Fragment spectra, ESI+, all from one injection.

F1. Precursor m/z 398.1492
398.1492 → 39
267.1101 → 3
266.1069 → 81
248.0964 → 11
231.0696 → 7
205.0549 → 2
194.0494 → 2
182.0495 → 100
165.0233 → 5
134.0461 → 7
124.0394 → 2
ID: [M+H]+ of C16H23N5O5S; best candidate, uncertain: 2-Methylthioribosyl-trans-zeatin, CSc1nc(NCC=C(C)CO)c2ncn(C3OC(CO)C(O)C3O)c2n1. CE 27.5.
Assigned peaks: 398.1492 = C16H24N5O5S+ precursor; 266.1069 = C11H16N5OS+; 248.0964 = C11H14N5S+; 182.0495 = C6H8N5S+; 165.0233 = C6H5N4S+; 134.0461 = C5H4N5+
Possible structures for C16H23N5O5S [M+H]+ (probability): 2-Methylthioribosyl-trans-zeatin, CSc1nc(NCC=C(C)CO)c2ncn(C3OC(CO)C(O)C3O)c2n1 0.69; none of these 0.31

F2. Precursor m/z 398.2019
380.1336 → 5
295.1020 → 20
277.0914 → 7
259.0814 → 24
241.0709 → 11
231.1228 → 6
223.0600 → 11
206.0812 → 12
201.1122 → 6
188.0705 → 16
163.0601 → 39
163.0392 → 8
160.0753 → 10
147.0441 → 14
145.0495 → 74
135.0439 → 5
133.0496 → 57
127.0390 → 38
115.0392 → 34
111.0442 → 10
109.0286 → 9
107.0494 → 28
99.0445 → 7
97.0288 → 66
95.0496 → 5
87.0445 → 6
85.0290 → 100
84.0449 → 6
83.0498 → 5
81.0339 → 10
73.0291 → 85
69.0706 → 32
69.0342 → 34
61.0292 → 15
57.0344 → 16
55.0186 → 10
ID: [M+NH4]+ of C16H28O10; a weak lead is C=C(C)CCOC1OC(COC2OCC(O)C(O)C2O)C(O)C(O)C1O or something close to it. CE 27.5.
Assigned peaks: 295.1020 = C11H19O9+; 231.1228 = C11H19O5+; 206.0812 = C11H12NO3+; 201.1122 = C10H17O4+; 188.0705 = C11H10NO2+; 163.0601 = C6H11O5+; 163.0392 = C9H7O3+; 160.0753 = C10H10NO+; 147.0441 = C9H7O2+; 145.0495 = C6H9O4+; 135.0439 = C8H7O2+; 133.0496 = C5H9O4+; 127.0390 = C6H7O3+; 115.0392 = C5H7O3+; 111.0442 = C6H7O2+; 109.0286 = C6H5O2+; 107.0494 = C7H7O+; 99.0445 = C5H7O2+; 97.0288 = C5H5O2+; 95.0496 = C6H7O+; 87.0445 = C4H7O2+; 85.0290 = C4H5O2+; 83.0498 = C5H7O+; 81.0339 = C5H5O+; 73.0291 = C3H5O2+; 69.0706 = C5H9+; 69.0342 = C4H5O+; 61.0292 = C2H5O2+; 57.0344 = C3H5O+; 55.0186 = C3H3O+

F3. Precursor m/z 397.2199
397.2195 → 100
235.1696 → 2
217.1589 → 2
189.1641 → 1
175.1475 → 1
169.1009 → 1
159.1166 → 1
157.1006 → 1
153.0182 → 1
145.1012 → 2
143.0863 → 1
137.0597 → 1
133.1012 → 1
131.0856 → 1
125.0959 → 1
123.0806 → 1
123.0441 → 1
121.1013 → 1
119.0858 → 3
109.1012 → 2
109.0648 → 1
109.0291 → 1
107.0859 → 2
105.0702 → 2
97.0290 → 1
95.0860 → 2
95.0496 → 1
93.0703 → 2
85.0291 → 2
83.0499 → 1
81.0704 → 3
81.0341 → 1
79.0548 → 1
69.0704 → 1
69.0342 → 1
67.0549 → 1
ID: Low-mass fragments fit 169.1009 C13H13+, 159.1166 C12H15+, 145.1012 C11H13+, 133.1012 C10H13+, 131.0856 C10H11+, 125.0959 C8H13O+, 123.0806 C8H11O+, 123.0441 C7H7O2+, 121.1013 C9H13+, 119.0858 C9H11+, 109.1012 C8H13+, 109.0648 C7H9O+, 109.0291 C6H5O2+, 107.0859 C8H11+, 105.0702 C8H9+, 97.0290 C5H5O2+, 95.0860 C7H11+, 95.0496 C6H7O+, 93.0703 C7H9+, 85.0291 C4H5O2+, 81.0704 C6H9+, 81.0341 C5H5O+, 79.0548 C6H7+, 69.0704 C5H9+. Ranked ion formulas (unconfirmed): C19H34NaO7+ (score 0.10, explains 92%). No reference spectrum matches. CE 27.5.

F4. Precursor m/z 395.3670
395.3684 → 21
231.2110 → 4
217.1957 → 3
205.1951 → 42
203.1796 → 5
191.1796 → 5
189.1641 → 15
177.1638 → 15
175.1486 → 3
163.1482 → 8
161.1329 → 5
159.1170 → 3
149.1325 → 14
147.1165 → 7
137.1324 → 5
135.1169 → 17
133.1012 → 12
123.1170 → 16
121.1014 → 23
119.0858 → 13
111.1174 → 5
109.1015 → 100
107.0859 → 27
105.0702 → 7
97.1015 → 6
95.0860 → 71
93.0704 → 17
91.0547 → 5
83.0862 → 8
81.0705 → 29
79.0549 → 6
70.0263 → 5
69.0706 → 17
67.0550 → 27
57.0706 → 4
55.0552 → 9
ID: Ranked ion formulas (unconfirmed): C29H47+ (score 0.83, explains 84%). Under C29H47+: assigned ions: 205.1951 C15H25+, 203.1796 C15H23+, 191.1796 C14H23+, 189.1641 C14H21+, 177.1638 C13H21+, 163.1482 C12H19+, 161.1329 C12H17+, 149.1325 C11H17+, 147.1165 C11H15+, 137.1324 C10H17+, 135.1169 C10H15+, 133.1012 C10H13+, 123.1170 C9H15+, 121.1014 C9H13+, 119.0858 C9H11+, 111.1174 C8H15+, 109.1015 C8H13+, 107.0859 C8H11+, 105.0702 C8H9+, 97.1015 C7H13+, 95.0860 C7H11+, 93.0704 C7H9+, 91.0547 C7H7+, 83.0862 C6H11+, 81.0705 C6H9+, 79.0549 C6H7+, 69.0706 C5H9+, 67.0550 C5H7+, 57.0706 C4H9+, 55.0552 C4H7+. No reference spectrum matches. CE 27.5.

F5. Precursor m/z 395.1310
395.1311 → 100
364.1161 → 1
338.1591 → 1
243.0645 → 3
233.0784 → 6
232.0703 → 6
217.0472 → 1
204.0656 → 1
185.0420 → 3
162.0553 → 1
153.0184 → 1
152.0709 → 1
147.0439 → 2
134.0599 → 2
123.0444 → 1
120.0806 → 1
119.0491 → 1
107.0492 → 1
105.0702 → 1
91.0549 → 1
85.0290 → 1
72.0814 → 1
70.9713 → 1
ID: Neutral losses: C6H10O5 to 233.0784. Low-mass fragments fit 152.0709 C8H10NO2+, 123.0444 C7H7O2+, 120.0806 C8H10N+, 107.0492 C7H7O+, 105.0702 C8H9+, 91.0549 C7H7+, 85.0290 C4H5O2+, 72.0814 C4H10N+. No formula scored well. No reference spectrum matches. CE 27.5.

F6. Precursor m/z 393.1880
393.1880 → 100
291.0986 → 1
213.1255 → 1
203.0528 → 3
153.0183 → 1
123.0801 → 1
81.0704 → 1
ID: Tentative composition C19H30NaO7+. CE 27.5.
Assigned peaks: 393.1880 = C19H30NaO7+ precursor; 213.1255 = C13H18NaO+; 203.0528 = C6H12NaO6+; 153.0183 = C7H5O4+; 123.0801 = C8H11O+; 81.0704 = C6H9+

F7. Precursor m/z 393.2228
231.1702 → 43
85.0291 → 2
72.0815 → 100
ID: C17H33N2O8+; most likely C17H32N2O8 as [M+H]+. No structure assigned. CE 27.5.
Assigned peaks: 231.1702 = C11H23N2O3+; 72.0815 = C4H10N+
Possible structures for C17H32N2O8 [M+H]+ (probability): CC(C)CC(NC(=O)C(NC1(CO)OC(CO)C(O)C1O)C(C)C)C(=O)O 0.18; CCC(C)C(NC(=O)C(NC1(CO)OCC(O)C(O)C1O)C(C)C)C(=O)O 0.03; CCC(C)C(NC(=O)C(NC1(CO)OC(CO)C(O)C1O)C(C)C)C(=O)O (in silico) 0.03; none of these 0.76

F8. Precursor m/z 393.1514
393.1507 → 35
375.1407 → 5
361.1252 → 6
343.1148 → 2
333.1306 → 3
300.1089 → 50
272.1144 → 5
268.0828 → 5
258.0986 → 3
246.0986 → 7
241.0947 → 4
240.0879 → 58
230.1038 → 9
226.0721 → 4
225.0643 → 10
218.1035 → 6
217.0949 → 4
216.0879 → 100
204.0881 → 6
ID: [M+H]+ of C16H20N6O6; best candidate, uncertain: COC(=O)NC(C(=O)OC)C(O)Cc1c(C)nc2n(C)c3nc[nH]c3c(=O)n12. Class: Carboxylic acids and derivatives. CE 27.5.
Assigned peaks: 393.1507 = C16H21N6O6+ precursor; 375.1407 = C16H19N6O5+ (H2O lost); 361.1252 = C15H17N6O5+ (CH4O lost); 300.1089 = C14H14N5O3+ (C2H7NO3 lost); 272.1144 = C13H14N5O2+; 246.0986 = C11H12N5O2+; 240.0879 = C12H10N5O+; 230.1038 = C11H12N5O+; 216.0879 = C10H10N5O+; 204.0881 = C9H10N5O+
Possible structures for C16H20N6O6 [M+H]+ (probability): COC(=O)NC(C(=O)OC)C(O)Cc1c(C)nc2n(C)c3nc[nH]c3c(=O)n12 0.66; COC(=O)NC(CC(O)c1c(C)nc2n(C)c3nc[nH]c3c(=O)n12)C(=O)OC (in silico) 0.03; none of these 0.31

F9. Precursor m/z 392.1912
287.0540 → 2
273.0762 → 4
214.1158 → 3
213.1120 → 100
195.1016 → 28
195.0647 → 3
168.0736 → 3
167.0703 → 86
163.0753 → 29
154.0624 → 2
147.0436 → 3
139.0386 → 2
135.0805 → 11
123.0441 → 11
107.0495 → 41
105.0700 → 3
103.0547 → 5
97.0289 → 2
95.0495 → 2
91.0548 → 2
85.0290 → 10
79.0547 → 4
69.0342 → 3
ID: [M+NH4]+ of C17H26O9; a weak lead is Dihydrosyringin, COc1cc(CCCO)cc(OC)c1OC1OC(CO)C(O)C(O)C1O or something close to it. CE 27.5.
Assigned peaks: 213.1120 = C11H17O4+; 195.1016 = C11H15O3+; 167.0703 = C9H11O3+; 163.0753 = C10H11O2+; 135.0805 = C9H11O+; 123.0441 = C7H7O2+; 107.0495 = C7H7O+; 103.0547 = C8H7+; 85.0290 = C4H5O2+
Possible structures for C17H26O9 [M+NH4]+ (probability): Dihydrosyringin, COc1cc(CCCO)cc(OC)c1OC1OC(CO)C(O)C(O)C1O 0.59; none of these 0.41

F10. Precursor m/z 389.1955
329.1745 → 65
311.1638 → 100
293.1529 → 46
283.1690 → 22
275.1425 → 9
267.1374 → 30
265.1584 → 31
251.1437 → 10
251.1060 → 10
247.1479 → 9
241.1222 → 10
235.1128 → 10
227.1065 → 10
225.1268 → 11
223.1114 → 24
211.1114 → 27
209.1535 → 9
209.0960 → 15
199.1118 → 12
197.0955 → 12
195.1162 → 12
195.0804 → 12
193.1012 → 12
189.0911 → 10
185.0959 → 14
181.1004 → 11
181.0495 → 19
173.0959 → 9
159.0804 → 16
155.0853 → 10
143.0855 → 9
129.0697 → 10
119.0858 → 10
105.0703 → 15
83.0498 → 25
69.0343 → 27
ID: C22H29O6+; most likely C22H28O6 as [M+H]+. No structure assigned. CE 27.5.
Assigned peaks: 329.1745 = C20H25O4+ (C2H4O2 lost); 311.1638 = C20H23O3+ (C2H6O3 lost); 293.1529 = C20H21O2+ (C2H8O4 lost); 283.1690 = C19H23O2+; 275.1425 = C20H19O+; 267.1374 = C18H19O2+; 265.1584 = C19H21O+; 251.1437 = C18H19O+; 247.1479 = C19H19+; 241.1222 = C16H17O2+; 227.1065 = C15H15O2+; 225.1268 = C16H17O+; 223.1114 = C16H15O+; 211.1114 = C15H15O+; 209.1535 = C13H21O2+; 209.0960 = C15H13O+; 199.1118 = C14H15O+; 197.0955 = C14H13O+; 195.1162 = C15H15+; 195.0804 = C14H11O+; 193.1012 = C15H13+; 189.0911 = C12H13O2+; 185.0959 = C13H13O+; 181.1004 = C14H13+; 181.0495 = C9H9O4+; 173.0959 = C12H13O+; 159.0804 = C11H11O+; 155.0853 = C12H11+; 143.0855 = C11H11+; 129.0697 = C10H9+; 119.0858 = C9H11+; 105.0703 = C8H9+; 83.0498 = C5H7O+; 69.0343 = C4H5O+
Possible structures for C22H28O6 [M+H]+ (probability): C=C1C2C(O)CC3=C(C(=O)C(O)C4(CC4C)C3=O)C2(C)CCC1(C)OC(C)=O 0.07; C=C1C2C(OC(C)=O)CC3=C(C(=O)C(O)C4(CC4C)C3=O)C2(C)CCC1(C)O 0.07; CC(=O)OC1C2=C(C(=O)C(O)C3(CC3C)C2=O)C2(C)CCC(C)=C(C)C2C1O 0.07; none of these 0.79

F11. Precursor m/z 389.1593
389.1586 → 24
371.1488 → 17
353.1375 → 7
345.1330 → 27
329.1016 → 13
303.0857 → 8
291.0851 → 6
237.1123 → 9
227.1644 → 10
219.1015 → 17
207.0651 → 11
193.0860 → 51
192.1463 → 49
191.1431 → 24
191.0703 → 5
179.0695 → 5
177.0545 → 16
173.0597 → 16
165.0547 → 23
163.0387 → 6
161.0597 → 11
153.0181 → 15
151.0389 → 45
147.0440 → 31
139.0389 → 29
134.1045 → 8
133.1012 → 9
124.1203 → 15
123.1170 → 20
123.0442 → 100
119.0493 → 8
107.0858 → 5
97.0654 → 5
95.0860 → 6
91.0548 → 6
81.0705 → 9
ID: C21H25O7+; most likely C21H24O7 as [M+H]+. No structure assigned. CE 27.5.
Assigned peaks: 389.1586 = C21H25O7+ precursor; 371.1488 = C21H23O6+ (H2O lost); 353.1375 = C21H21O5+ (2 H2O lost); 345.1330 = C19H21O6+ (C2H4O lost); 329.1016 = C18H17O6+ (C3H8O lost); 303.0857 = C16H15O6+ (C5H10O lost); 237.1123 = C13H17O4+; 219.1015 = C13H15O3+; 207.0651 = C11H11O4+; 193.0860 = C11H13O3+; 191.1431 = C13H19O+; 191.0703 = C11H11O3+; 179.0695 = C10H11O3+; 177.0545 = C10H9O3+; 173.0597 = C11H9O2+; 165.0547 = C9H9O3+; 163.0387 = C9H7O3+; 161.0597 = C10H9O2+; 153.0181 = C7H5O4+; 151.0389 = C8H7O3+; 147.0440 = C9H7O2+; 139.0389 = C7H7O3+; 133.1012 = C10H13+; 123.1170 = C9H15+; 123.0442 = C7H7O2+; 119.0493 = C8H7O+; 107.0858 = C8H11+; 97.0654 = C6H9O+; 95.0860 = C7H11+; 91.0548 = C7H7+; 81.0705 = C6H9+

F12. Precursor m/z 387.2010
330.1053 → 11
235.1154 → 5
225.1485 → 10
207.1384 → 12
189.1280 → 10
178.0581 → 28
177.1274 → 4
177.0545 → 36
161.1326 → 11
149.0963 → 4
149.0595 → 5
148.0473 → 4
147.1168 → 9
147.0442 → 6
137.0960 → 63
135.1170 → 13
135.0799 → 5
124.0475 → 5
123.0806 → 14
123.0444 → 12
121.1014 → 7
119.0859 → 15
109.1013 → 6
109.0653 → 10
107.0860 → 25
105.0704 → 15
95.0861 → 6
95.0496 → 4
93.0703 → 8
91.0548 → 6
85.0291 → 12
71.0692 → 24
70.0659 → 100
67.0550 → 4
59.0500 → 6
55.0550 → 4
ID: Neutral losses: C6H10O5 to 225.1485, C6H12O6 to 207.1384. Low-mass fragments fit 161.1326 C12H17+, 147.1168 C11H15+, 137.0960 C9H13O+, 135.1170 C10H15+, 123.0806 C8H11O+, 123.0444 C7H7O2+, 121.1014 C9H13+, 119.0859 C9H11+, 109.1013 C8H13+, 109.0653 C7H9O+, 107.0860 C8H11+, 105.0704 C8H9+, 95.0861 C7H11+, 93.0703 C7H9+, 91.0548 C7H7+, 85.0291 C4H5O2+. No formula scored well. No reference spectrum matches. CE 27.5.

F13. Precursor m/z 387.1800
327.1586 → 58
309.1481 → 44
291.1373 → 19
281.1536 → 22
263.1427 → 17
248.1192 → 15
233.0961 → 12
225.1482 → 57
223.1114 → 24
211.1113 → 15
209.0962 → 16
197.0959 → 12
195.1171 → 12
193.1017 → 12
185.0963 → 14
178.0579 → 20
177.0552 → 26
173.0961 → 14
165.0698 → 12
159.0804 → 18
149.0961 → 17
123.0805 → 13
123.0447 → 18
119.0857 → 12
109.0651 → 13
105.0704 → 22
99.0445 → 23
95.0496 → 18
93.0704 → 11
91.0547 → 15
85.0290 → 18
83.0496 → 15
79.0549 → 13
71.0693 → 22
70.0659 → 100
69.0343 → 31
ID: Neutral losses: C2H4O2 to 327.1586. Low-mass fragments fit 149.0961 C10H13O+, 123.0805 C8H11O+, 123.0447 C7H7O2+, 119.0857 C9H11+, 109.0651 C7H9O+, 105.0704 C8H9+, 99.0445 C5H7O2+, 95.0496 C6H7O+, 93.0704 C7H9+, 91.0547 C7H7+, 85.0290 C4H5O2+, 83.0496 C5H7O+, 79.0549 C6H7+. Commonly read as 91.0547 (benzyl or tropylium), though other structures fit. No formula scored well. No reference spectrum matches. CE 27.5.

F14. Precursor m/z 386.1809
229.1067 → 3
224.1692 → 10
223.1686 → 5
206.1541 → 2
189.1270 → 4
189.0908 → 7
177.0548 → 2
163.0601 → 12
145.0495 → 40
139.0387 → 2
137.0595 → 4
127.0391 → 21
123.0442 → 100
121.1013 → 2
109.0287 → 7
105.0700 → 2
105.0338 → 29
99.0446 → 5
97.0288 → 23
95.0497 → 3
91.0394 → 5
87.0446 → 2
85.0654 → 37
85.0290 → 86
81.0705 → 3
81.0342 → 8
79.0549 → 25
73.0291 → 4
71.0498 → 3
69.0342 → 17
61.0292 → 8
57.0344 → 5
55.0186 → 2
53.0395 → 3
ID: [M+NH4]+ of C18H24O8; a weak lead is CC(=CCOC(=O)c1ccccc1)COC1OC(CO)C(O)C(O)C1O or something close to it. CE 27.5.
Assigned peaks: 223.1686 = C14H23O2+; 189.0908 = C12H13O2+; 163.0601 = C6H11O5+; 145.0495 = C6H9O4+; 127.0391 = C6H7O3+; 123.0442 = C7H7O2+; 109.0287 = C6H5O2+; 105.0338 = C7H5O+; 99.0446 = C5H7O2+; 97.0288 = C5H5O2+; 91.0394 = C3H7O3+; 85.0654 = C5H9O+; 85.0290 = C4H5O2+; 81.0342 = C5H5O+; 79.0549 = C6H7+; 73.0291 = C3H5O2+; 69.0342 = C4H5O+; 61.0292 = C2H5O2+; 57.0344 = C3H5O+

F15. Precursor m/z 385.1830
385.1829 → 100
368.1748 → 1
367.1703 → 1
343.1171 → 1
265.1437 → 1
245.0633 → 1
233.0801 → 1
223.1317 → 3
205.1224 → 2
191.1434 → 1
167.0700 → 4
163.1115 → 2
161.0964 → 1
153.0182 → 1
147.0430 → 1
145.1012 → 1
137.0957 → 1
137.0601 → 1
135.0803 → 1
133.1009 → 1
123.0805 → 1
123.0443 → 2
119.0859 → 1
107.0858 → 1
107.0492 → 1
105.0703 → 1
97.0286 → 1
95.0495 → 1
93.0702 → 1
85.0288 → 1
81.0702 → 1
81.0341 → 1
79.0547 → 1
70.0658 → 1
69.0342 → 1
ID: Neutral losses: C6H10O5 to 223.1317. Low-mass fragments fit 145.1012 C11H13+, 137.0601 C8H9O2+, 135.0803 C9H11O+, 133.1009 C10H13+, 123.0805 C8H11O+, 123.0443 C7H7O2+, 119.0859 C9H11+, 107.0858 C8H11+, 107.0492 C7H7O+, 105.0703 C8H9+, 97.0286 C5H5O2+, 95.0495 C6H7O+, 93.0702 C7H9+, 85.0288 C4H5O2+, 81.0702 C6H9+, 81.0341 C5H5O+, 79.0547 C6H7+. No formula scored well. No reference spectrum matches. CE 27.5.

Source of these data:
Species named by the depositors: Vernicia fordii
Acquired on: Q Exactive
Dataset: Reference metabolome of Vernicia fordii, several tissues, redundant spectra removed
